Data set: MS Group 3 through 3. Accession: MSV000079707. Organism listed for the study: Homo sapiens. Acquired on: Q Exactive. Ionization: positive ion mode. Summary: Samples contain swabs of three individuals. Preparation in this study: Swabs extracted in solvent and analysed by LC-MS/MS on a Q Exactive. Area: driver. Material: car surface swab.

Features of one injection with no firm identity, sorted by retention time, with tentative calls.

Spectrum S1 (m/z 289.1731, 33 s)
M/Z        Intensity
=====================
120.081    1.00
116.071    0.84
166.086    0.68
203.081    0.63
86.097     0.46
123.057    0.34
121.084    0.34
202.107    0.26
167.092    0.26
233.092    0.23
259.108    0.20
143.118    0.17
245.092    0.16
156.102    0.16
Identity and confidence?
By mass alone: 120.081 C8H10N+, 86.097 C5H12N+. Possible markers: 120.081 (phenylalanine immonium), 86.097 (leucine or isoleucine immonium). No formula scored well. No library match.

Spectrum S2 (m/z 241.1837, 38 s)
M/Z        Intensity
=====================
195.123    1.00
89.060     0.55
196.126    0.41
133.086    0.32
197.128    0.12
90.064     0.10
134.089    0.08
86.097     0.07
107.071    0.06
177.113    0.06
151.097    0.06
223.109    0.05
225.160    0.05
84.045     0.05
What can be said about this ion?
No formula scored well. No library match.

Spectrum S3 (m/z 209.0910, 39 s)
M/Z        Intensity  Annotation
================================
191.081    1.00       C10H11N2O2+ loss of H2O
121.040    0.22       C6H5N2O+ loss of C4H8O2
103.039    0.17       C4H7O3+ loss of C6H6N2
209.092    0.16       C10H13N2O3+ (precursor)
87.045     0.14       C4H7O2+ loss of C6H6N2O
192.087    0.13
163.097    0.07
89.060     0.07       C4H9O2+ loss of C6H4N2O
139.052    0.05
167.070    0.05       C9H11O3+ loss of CH2N2
149.060    0.04       C9H9O2+ loss of CH4N2O
174.055    0.04
192.068    0.04
94.066     0.03
Which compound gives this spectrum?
Tentative composition C10H13N2O3+.

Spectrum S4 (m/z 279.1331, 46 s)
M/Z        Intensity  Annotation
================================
136.076    1.00       C8H10NO+ loss of C6H9NO3
116.071    0.72       C5H10NO2+ loss of C9H9NO2
149.023    0.12       C8H5O3+ loss of C6H14N2O
176.071    0.09       C10H10NO2+ loss of C4H9NO2
137.079    0.08
120.082    0.06
139.052    0.06
221.082    0.05       C12H13O4+ loss of C2H6N2
87.045     0.05       C4H7O2+ loss of C10H12N2O2
263.106    0.05
121.040    0.05       C6H5N2O+ loss of C8H14O3
119.051    0.05
115.088    0.04
234.116    0.04
Annotation?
[M+H]+ of C14H18N2O4; probably tyrosyl-proline, NC(Cc1ccc(O)cc1)C(=O)N1CCCC1C(=O)O or a near isomer. Class: Carboxylic acids and derivatives.
Possible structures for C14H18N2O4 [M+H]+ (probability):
  tyrosyl-proline, NC(Cc1ccc(O)cc1)C(=O)N1CCCC1C(=O)O, p=0.75
  other, p=0.25

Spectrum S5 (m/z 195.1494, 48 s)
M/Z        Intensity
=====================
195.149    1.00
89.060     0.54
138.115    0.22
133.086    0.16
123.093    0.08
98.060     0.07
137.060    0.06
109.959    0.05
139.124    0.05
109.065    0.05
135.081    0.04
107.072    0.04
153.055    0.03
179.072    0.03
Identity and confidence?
The ion is C11H19N2O+. A better scan would help confirm this.

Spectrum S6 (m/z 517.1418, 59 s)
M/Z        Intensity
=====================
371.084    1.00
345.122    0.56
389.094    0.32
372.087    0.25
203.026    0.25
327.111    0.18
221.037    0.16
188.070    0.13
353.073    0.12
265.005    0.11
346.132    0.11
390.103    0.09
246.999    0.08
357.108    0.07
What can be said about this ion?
Precursor loses C6H10O4 to 371.084. Tentative formulas, best first: C19H25N4O13+ 0.20. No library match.

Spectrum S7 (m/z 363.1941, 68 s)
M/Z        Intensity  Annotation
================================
188.071    1.00       C11H10NO2+ loss of C8H17NO3
303.141    0.62
205.097    0.28       C11H13N2O2+ loss of C8H14O3
146.060    0.18       C9H8NO+
189.074    0.13
304.145    0.10
185.117    0.07       C10H17O3+ loss of C9H10N2O2
304.211    0.06
303.092    0.06
206.101    0.05
342.069    0.04
203.055    0.04
265.006    0.03
144.083    0.03
Which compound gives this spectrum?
Tentative composition C19H27N2O5+.

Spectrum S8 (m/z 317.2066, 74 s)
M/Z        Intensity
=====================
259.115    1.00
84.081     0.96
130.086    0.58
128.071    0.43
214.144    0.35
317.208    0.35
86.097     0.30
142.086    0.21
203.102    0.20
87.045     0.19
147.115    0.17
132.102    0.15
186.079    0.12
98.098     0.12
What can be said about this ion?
By mass alone: 132.102 C6H14NO2+, 130.086 C6H12NO2+, 128.071 C6H10NO2+, 87.045 C4H7O2+, 86.097 C5H12N+, 84.081 C5H10N+. Possible markers: 86.097 (leucine or isoleucine immonium), 84.081 (lysine or pipecolate immonium). No formula scored well. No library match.

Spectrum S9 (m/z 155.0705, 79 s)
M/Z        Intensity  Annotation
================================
97.065     1.00       C6H9O+ loss of C2H2O2
110.072    0.90
95.050     0.72       C6H7O+ loss of C2H4O2
109.065    0.47       C7H9O+ loss of CH2O2
81.070     0.47       C6H9+ loss of C2H2O3
99.044     0.46       C5H7O2+ loss of C3H4O
111.044    0.46       C6H7O2+ loss of C2H4O
95.086     0.40
155.070    0.39       C8H11O3+ (precursor)
113.964    0.36
111.081    0.32       C7H11O+ loss of CO2
93.070     0.30       C7H9+ loss of CH2O3
137.060    0.29       C8H9O2+ loss of H2O
109.102    0.19
Identity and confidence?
Likely formula C8H10O3 ([M+H]+, ion C8H11O3+).

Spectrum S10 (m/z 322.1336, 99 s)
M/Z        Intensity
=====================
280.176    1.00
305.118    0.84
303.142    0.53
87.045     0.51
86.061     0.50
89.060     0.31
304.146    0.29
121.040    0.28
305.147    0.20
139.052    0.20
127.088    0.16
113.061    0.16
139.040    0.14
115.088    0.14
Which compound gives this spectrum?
By mass alone: 89.060 C4H9O2+, 87.045 C4H7O2+, 86.061 C4H8NO+. Possible markers: 89.060 (polyethylene glycol unit). No formula scored well. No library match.

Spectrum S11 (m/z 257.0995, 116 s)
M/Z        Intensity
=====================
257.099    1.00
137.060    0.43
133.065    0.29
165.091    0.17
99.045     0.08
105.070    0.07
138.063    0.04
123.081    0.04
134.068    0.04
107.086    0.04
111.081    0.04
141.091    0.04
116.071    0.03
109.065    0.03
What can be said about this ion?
By mass alone: 141.091 C8H13O2+, 116.071 C5H10NO2+, 111.081 C7H11O+, 107.086 C8H11+, 105.070 C8H9+, 99.045 C5H7O2+. Tentative formulas, best first: C10H18NaO6+ 0.16. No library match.

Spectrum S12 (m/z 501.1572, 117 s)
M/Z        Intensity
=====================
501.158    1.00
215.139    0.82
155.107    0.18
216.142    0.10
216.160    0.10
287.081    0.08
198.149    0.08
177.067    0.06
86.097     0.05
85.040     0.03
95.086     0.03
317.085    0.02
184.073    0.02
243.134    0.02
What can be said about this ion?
The ion is C20H30NaO13+. A better scan would help confirm this.

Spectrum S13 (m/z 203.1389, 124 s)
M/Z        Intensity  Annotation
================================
123.081    1.00
187.097    0.88
203.139    0.81       C9H19N2O3+ (precursor)
106.050    0.57       C3H8NO3+ loss of C6H11N
142.123    0.45       C8H16NO+ loss of CH3NO2
183.078    0.45
141.091    0.44       C8H13O2+ loss of CH6N2O
169.086    0.34
95.086     0.30       C7H11+ loss of C2H8N2O3
151.076    0.30
81.071     0.26       C6H9+ loss of C3H10N2O3
161.065    0.25
114.128    0.23       C7H16N+ loss of C2H3NO3
99.081     0.21       C6H11O+ loss of C3H8N2O2
Identity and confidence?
The ion is C9H19N2O3+. A better scan would help confirm this.

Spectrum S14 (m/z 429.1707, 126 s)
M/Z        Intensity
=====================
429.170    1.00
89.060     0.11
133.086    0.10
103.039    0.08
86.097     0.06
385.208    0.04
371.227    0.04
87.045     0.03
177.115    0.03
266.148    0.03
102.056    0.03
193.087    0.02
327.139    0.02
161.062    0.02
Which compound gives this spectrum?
By mass alone: 133.086 C6H13O3+, 103.039 C4H7O3+, 102.056 C4H8NO2+, 89.060 C4H9O2+, 87.045 C4H7O2+, 86.097 C5H12N+. Possible markers: 133.086 (polyethylene glycol unit), 89.060 (polyethylene glycol unit), 86.097 (leucine or isoleucine immonium). Tentative formulas, best first: C15H29N2O12+ 0.14. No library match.

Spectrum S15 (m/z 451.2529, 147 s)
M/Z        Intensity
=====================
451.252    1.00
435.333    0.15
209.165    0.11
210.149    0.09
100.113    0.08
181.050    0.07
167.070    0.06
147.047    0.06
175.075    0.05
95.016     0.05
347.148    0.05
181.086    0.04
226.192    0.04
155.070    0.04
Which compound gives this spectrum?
By mass alone: 155.070 C8H11O3+, 100.113 C6H14N+. No formula scored well. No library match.

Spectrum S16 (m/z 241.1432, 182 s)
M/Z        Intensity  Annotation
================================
196.133    1.00
241.143    0.84       C13H21O4+ (precursor)
121.101    0.36       C9H13+ loss of C4H8O4
139.112    0.33       C9H15O+ loss of C4H6O3
81.070     0.31       C6H9+ loss of C7H12O4
95.086     0.27       C7H11+ loss of C6H10O4
99.044     0.26       C5H7O2+ loss of C8H14O2
123.117    0.24       C9H15+ loss of C4H6O4
93.070     0.23       C7H9+ loss of C6H12O4
203.128    0.21       C10H19O4+ loss of C3H2
182.154    0.19
107.086    0.19       C8H11+ loss of C5H10O4
207.138    0.19
168.138    0.18
Annotation?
Tentative composition C13H21O4+.
Possible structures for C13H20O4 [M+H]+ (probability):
  bis(prop-2-enyl) heptanedioate, C=CCOC(=O)CCCCCC(=O)OCC=C, p=0.04
  C#CCOC(=O)CCCCCCCCC(=O)O (in silico), p=0.03
  9-acetyloxynona-2,7-dienyl acetate, CC(=O)OCC=CCCCC=CCOC(C)=O, p=0.03
  other, p=0.90

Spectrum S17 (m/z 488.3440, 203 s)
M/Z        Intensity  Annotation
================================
89.060     1.00       C4H9O2+
133.086    0.50       C6H13O3+
165.091    0.42       C10H13O2+
145.124    0.19
177.112    0.16       C8H17O4+
101.097    0.13       C6H13O+
471.320    0.11
189.151    0.10
125.096    0.09       C8H13O+
107.086    0.09       C8H11+
99.044     0.09       C5H7O2+
87.045     0.09       C4H7O2+
123.081    0.07
163.114    0.07
Annotation?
Likely formula C22H46O10 ([M+NH4]+, ion C22H50NO10+). Class: Organooxygen compounds.
Possible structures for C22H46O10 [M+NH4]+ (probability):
  CCCCOCCOCCOCCOCCOCCOCCOCCOCCOCCO, p=0.38
  CC(C)COCCOCCOCCOCCOCCOCCOCCOCCOCCO, p=0.04
  CCC(C)OCCOCCOCCOCCOCCOCCOCCOCCOCCO, p=0.03
  other, p=0.55

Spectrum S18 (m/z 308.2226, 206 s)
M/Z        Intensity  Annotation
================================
308.222    1.00       C18H30NO3+ (precursor)
290.211    0.25       C18H28NO2+ loss of H2O
123.081    0.11
273.189    0.09
99.044     0.09       C5H7O2+
125.098    0.09
107.086    0.09       C8H11+
291.200    0.09
93.070     0.09       C7H9+
76.040     0.09       C2H6NO2+
109.065    0.09       C7H9O+ loss of C11H21NO2
95.086     0.09       C7H11+
81.071     0.08
121.101    0.08       C9H13+ loss of C9H17NO3
Identity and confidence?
Likely formula C18H29NO3 ([M+H]+, ion C18H30NO3+).

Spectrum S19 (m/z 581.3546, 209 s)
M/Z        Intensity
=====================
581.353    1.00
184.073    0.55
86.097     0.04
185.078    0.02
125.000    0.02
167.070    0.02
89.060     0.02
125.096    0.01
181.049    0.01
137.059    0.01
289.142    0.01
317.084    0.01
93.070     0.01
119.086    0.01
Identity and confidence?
By mass alone: 86.097 C5H12N+. Tentative formulas, best first: C29H49N4O8+ 0.10. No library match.

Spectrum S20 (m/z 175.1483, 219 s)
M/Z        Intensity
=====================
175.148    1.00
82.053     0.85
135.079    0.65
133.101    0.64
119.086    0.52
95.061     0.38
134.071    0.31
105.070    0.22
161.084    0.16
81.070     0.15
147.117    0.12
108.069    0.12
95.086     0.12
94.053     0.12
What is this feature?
The ion is C13H19+.

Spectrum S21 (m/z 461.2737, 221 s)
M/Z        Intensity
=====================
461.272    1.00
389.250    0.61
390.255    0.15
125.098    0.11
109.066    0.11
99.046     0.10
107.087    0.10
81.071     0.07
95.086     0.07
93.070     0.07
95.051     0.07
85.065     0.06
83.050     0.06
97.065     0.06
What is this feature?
By mass alone: 97.065 C6H9O+, 95.086 C7H11+, 93.070 C7H9+, 85.065 C5H9O+, 83.050 C5H7O+. No formula scored well. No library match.

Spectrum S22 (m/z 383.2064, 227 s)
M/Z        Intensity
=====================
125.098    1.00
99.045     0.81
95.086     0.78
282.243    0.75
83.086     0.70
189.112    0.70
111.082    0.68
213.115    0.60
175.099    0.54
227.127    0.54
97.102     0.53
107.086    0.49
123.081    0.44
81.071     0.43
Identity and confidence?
By mass alone: 107.086 C8H11+, 99.045 C5H7O2+, 97.102 C7H13+, 95.086 C7H11+, 83.086 C6H11+, 81.071 C6H9+. No formula scored well. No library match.

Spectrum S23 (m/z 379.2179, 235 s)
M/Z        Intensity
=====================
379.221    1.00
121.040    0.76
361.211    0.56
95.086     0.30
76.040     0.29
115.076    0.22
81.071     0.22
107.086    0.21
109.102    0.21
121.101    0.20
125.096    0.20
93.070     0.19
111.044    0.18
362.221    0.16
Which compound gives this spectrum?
By mass alone: 125.096 C8H13O+, 121.101 C9H13+, 115.076 C6H11O2+, 111.044 C6H7O2+, 109.102 C8H13+, 107.086 C8H11+, 95.086 C7H11+, 93.070 C7H9+, 81.071 C6H9+, 76.040 C2H6NO2+. No formula scored well. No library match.

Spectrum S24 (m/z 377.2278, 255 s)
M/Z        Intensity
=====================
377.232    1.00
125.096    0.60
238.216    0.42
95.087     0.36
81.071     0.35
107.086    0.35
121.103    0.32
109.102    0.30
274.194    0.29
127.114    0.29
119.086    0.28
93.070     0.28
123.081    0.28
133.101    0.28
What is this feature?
By mass alone: 133.101 C10H13+, 125.096 C8H13O+, 119.086 C9H11+, 109.102 C8H13+, 107.086 C8H11+, 93.070 C7H9+, 81.071 C6H9+. No formula scored well. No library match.

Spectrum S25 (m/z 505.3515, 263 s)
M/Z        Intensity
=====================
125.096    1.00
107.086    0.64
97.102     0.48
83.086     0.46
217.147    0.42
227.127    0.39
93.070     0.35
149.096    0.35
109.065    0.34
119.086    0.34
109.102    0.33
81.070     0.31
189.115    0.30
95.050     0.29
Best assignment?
By mass alone: 149.096 C10H13O+, 125.096 C8H13O+, 119.086 C9H11+, 109.102 C8H13+, 109.065 C7H9O+, 107.086 C8H11+, 97.102 C7H13+, 95.050 C6H7O+, 93.070 C7H9+, 83.086 C6H11+, 81.070 C6H9+. No formula scored well. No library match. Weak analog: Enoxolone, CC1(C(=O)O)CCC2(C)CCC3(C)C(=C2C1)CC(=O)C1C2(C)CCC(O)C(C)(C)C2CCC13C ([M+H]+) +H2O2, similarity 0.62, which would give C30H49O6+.

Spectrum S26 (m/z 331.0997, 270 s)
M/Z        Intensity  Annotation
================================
161.071    1.00
197.027    0.87       C9H9O3S+ loss of C9H10O
331.099    0.81       C18H19O4S+ (precursor)
149.060    0.65       C9H9O2+ loss of C9H10O2S
295.226    0.36
105.070    0.32       C8H9+
79.055     0.30       C6H7+
151.075    0.26       C9H11O2+ loss of C9H8O2S
95.086     0.24       C7H11+
277.216    0.23
143.070    0.23       C7H11O3+ loss of C11H8OS
113.096    0.22       C7H13O+
81.070     0.20       C6H9+
121.101    0.20       C9H13+
What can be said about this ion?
The ion is C18H19O4S+.

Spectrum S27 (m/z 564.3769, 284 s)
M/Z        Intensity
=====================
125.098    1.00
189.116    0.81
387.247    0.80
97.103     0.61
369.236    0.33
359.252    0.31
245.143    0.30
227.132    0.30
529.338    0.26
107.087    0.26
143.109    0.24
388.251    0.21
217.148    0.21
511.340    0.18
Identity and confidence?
Tentative composition C28H54NO10+. A better scan would help confirm this.

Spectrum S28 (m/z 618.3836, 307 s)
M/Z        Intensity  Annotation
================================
227.128    1.00       C12H19O4+
125.096    0.66       C8H13O+
189.112    0.62       C9H17O4+
97.102     0.41       C7H13+
415.232    0.38       C21H35O8+
89.060     0.30       C4H9O2+
107.086    0.29       C8H11+
397.222    0.29       C21H33O7+
109.102    0.23       C8H13+
413.254    0.23       C22H37O7+
95.086     0.21       C7H11+
81.070     0.20       C6H9+
93.070     0.19       C7H9+
121.101    0.18       C9H13+
Identity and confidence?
Tentative composition C31H56NO11+.

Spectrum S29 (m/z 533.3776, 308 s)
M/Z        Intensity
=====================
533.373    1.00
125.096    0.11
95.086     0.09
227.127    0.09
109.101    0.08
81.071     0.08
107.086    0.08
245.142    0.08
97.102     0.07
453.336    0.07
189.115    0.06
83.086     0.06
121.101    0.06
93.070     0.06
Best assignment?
By mass alone: 125.096 C8H13O+, 121.101 C9H13+, 109.101 C8H13+, 107.086 C8H11+, 97.102 C7H13+, 95.086 C7H11+, 93.070 C7H9+, 83.086 C6H11+, 81.071 C6H9+. No formula scored well. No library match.
